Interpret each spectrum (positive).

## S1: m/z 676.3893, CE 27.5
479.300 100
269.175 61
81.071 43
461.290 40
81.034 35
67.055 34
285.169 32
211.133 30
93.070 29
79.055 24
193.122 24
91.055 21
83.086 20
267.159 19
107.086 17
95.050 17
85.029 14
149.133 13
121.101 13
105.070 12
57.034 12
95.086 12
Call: C33H58NO13+; most likely C33H54O13 as [M+NH4]+. No structure assigned.

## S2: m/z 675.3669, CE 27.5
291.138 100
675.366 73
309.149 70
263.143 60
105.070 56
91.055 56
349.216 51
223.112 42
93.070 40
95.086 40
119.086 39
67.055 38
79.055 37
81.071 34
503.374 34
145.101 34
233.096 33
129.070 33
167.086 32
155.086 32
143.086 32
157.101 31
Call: Low-mass fragments fit 155.086 C12H11+, 145.101 C11H13+, 129.070 C10H9+, 119.086 C9H11+, 105.070 C8H9+, 95.086 C7H11+, 93.070 C7H9+, 91.055 C7H7+. Possible markers: 91.055 (benzyl or tropylium). Ranked ion formulas (unconfirmed): C36H55N2O8S+, score 0.09.

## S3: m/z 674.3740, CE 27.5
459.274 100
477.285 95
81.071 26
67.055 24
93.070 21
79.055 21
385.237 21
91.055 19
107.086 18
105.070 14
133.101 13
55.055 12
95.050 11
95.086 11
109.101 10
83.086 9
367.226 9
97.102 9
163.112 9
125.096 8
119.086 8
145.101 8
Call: C33H56NO13+; most likely C33H52O13 as [M+NH4]+. No structure assigned.

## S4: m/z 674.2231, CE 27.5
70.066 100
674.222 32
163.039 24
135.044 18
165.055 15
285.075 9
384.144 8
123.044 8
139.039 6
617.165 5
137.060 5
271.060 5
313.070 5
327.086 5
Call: Low-mass fragments fit 139.039 C7H7O3+, 123.044 C7H7O2+.

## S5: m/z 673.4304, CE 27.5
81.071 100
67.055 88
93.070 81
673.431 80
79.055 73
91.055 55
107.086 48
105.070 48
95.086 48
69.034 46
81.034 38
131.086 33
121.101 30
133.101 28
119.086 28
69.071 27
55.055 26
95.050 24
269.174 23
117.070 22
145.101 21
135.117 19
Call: Low-mass fragments fit 107.086 C8H11+, 105.070 C8H9+, 95.086 C7H11+, 93.070 C7H9+, 91.055 C7H7+, 81.071 C6H9+, 81.034 C5H5O+, 79.055 C6H7+. Possible markers: 91.055 (benzyl or tropylium).

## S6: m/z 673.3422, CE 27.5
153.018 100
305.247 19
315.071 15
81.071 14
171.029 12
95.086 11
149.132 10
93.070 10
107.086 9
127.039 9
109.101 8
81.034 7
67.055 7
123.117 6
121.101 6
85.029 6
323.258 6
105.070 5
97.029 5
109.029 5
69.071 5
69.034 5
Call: Ion formula probably C33H53O14+.

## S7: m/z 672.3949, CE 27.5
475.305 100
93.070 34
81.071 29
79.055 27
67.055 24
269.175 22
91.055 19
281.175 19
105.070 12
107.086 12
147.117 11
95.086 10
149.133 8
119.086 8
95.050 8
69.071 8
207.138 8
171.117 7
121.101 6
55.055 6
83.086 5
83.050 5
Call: C34H58NO12+; most likely C34H54O12 as [M+NH4]+. No structure assigned.

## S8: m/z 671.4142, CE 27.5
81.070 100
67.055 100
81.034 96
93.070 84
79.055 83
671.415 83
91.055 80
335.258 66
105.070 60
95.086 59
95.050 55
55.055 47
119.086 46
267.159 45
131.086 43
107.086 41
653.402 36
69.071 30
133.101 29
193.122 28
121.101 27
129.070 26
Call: Low-mass fragments fit 105.070 C8H9+, 95.086 C7H11+, 95.050 C6H7O+, 93.070 C7H9+, 91.055 C7H7+, 81.070 C6H9+, 81.034 C5H5O+, 79.055 C6H7+. Possible markers: 91.055 (benzyl or tropylium).

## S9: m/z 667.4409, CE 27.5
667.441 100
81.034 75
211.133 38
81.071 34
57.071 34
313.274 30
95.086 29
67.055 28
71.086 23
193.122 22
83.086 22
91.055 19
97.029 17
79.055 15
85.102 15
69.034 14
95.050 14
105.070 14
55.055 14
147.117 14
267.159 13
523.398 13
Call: Low-mass fragments fit 97.029 C5H5O2+, 95.086 C7H11+, 95.050 C6H7O+, 91.055 C7H7+, 85.102 C6H13+, 83.086 C6H11+, 81.071 C6H9+, 81.034 C5H5O+. Possible markers: 91.055 (benzyl or tropylium). Ranked ion formulas (unconfirmed): C37H63O10+, score 0.63. Top candidate: [M+H]+ of C37H62O10.

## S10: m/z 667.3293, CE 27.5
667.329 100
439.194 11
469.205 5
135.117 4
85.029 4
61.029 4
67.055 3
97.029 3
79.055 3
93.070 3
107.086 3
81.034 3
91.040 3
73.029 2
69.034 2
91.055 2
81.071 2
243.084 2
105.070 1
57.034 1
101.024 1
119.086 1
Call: C32H52NaO13+; most likely C32H52O13 as [M+Na]+. No structure assigned.

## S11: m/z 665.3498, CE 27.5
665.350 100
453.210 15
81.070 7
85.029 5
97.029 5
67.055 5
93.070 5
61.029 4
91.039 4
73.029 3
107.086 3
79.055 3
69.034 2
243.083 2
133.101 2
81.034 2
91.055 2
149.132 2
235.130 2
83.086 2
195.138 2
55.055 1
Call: C33H54NaO12+; most likely C33H54O12 as [M+Na]+. No structure assigned.

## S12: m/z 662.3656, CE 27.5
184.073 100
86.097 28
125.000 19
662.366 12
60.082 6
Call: Low-mass fragments fit 86.097 C5H12N+. Ranked ion formulas (unconfirmed): C32H57NO11P+, score 0.36; C37H53NNaO8+, score 0.19.

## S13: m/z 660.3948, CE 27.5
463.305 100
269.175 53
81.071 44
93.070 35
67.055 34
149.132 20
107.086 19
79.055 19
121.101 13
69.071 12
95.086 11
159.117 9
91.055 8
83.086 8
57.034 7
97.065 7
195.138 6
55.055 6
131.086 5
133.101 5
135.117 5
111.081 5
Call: C33H58NO12+; most likely C33H54O12 as [M+NH4]+. No structure assigned.

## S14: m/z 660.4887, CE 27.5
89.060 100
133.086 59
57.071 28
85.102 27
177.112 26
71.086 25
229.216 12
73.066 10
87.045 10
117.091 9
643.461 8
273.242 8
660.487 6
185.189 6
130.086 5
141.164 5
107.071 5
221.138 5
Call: Tentatively CCCCCCCCCCOCCOCCOCCOCCOCCOCCOCCOCCOCCOCCOCCO or a related isomer (C32H66O12, [M+NH4]+). Likely class: Organooxygen compounds.
Candidates for C32H66O12 [M+NH4]+, with the chance of each: CCCCCCCCCCOCCOCCOCCOCCOCCOCCOCCOCCOCCOCCOCCO, p=0.60; other, p=0.40

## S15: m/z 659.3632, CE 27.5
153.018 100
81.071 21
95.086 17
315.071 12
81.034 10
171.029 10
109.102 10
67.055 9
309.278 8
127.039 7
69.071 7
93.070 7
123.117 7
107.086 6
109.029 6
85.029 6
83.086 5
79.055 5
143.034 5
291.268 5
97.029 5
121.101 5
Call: Ion formula probably C33H55O13+.

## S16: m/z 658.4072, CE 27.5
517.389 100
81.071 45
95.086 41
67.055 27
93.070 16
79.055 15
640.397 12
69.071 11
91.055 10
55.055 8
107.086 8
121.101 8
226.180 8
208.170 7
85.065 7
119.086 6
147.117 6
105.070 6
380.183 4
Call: Mass differences fit H2O to 640.397, C2H8NO4P to 517.389. Ion formula probably C34H61NO9P+.

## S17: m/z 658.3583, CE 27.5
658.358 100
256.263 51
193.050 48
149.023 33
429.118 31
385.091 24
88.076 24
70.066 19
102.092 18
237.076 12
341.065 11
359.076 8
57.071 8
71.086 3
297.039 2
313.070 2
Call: Low-mass fragments fit 102.092 C5H12NO+, 88.076 C4H10NO+. Ranked ion formulas (unconfirmed): C36H52NO10+, score 0.86.

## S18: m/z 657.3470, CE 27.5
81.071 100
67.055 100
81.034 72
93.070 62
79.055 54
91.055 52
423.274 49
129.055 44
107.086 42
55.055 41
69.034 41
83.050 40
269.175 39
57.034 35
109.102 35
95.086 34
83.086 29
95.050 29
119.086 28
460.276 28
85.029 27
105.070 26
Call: Low-mass fragments fit 129.055 C6H9O3+, 107.086 C8H11+, 93.070 C7H9+, 91.055 C7H7+, 83.050 C5H7O+, 81.071 C6H9+, 81.034 C5H5O+, 79.055 C6H7+. Possible markers: 91.055 (benzyl or tropylium).

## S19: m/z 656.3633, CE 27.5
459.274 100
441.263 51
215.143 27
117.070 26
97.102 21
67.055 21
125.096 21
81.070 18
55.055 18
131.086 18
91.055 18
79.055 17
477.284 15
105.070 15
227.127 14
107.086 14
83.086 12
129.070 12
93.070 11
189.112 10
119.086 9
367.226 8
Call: C33H54NO12+; most likely C33H50O12 as [M+NH4]+. No structure assigned.

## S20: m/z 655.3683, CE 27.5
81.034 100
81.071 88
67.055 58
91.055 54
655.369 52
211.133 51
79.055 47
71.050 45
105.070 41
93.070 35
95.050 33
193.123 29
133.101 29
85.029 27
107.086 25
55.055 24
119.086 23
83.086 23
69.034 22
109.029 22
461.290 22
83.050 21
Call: Low-mass fragments fit 133.101 C10H13+, 105.070 C8H9+, 95.050 C6H7O+, 93.070 C7H9+, 91.055 C7H7+, 81.071 C6H9+, 81.034 C5H5O+, 79.055 C6H7+. Possible markers: 91.055 (benzyl or tropylium).

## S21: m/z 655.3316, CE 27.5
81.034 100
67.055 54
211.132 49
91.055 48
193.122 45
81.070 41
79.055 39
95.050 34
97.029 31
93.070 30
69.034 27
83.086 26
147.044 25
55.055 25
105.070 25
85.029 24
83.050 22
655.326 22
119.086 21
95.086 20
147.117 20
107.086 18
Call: Ion formula probably C33H51O13+.

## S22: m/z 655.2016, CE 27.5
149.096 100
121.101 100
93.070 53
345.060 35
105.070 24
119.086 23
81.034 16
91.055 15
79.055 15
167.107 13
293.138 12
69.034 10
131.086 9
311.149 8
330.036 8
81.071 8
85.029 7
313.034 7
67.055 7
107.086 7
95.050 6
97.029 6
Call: Ion formula probably C33H35O14+.

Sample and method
Organism listed for the study: Vernicia fordii
MS platform: Q Exactive
Data set: Reference metabolome of Vernicia fordii, several tissues, redundant spectra removed
